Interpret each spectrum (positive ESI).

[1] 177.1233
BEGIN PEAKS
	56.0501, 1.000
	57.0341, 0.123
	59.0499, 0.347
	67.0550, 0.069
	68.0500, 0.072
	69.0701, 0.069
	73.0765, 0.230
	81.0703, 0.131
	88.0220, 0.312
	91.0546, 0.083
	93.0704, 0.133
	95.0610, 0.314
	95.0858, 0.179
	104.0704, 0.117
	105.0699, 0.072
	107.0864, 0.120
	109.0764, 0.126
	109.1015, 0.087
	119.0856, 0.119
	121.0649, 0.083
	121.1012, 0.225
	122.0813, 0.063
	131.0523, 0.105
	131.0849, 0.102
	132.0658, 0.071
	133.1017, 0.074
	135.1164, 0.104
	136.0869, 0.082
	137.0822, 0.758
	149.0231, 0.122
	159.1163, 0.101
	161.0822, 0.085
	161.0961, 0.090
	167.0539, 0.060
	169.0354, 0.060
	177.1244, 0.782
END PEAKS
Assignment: Low-mass fragments fit 104.0704 C4H10NO2+, 95.0858 C7H11+, 73.0765 C3H9N2+. Eluted at 0.5 min.

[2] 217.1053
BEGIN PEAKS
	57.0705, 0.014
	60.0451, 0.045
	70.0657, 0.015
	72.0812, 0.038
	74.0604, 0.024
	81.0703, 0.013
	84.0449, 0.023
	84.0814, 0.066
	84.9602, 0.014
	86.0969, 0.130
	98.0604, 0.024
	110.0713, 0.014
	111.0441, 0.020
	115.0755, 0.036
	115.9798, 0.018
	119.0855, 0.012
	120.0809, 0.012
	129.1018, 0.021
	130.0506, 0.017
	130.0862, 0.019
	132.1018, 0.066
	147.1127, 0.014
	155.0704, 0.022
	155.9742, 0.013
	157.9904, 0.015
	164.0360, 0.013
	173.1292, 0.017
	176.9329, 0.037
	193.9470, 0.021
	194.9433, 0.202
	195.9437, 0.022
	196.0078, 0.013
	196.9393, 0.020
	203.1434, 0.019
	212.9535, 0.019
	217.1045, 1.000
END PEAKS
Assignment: Low-mass fragments fit 115.0755 C6H11O2+, 86.0969 C5H12N+, 72.0812 C4H10N+. Often a marker: 86.0969 (leucine or isoleucine immonium); isomers are possible. Eluted at 0.5 min.

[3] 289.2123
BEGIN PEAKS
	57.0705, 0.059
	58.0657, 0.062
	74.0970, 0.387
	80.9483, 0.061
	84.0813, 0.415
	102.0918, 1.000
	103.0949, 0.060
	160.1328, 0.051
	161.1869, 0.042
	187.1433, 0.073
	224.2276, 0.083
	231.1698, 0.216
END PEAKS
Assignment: C14H29N2O4+; most likely C14H28N2O4 as [M+H]+. No structure assigned. Confidence 0.81. Eluted at 0.6 min.

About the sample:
Source given for the study: environmental samples
MS platform: Q Exactive HF
Preparation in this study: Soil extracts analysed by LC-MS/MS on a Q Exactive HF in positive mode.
Setting: forest
Method: positive mode LC-MS/MS, Q Exactive HF
Material: forest soil
Title: Tuebingen Forest Soil Meta-Metabolome
Tags: Soil, Meta-Metabolome
MassIVE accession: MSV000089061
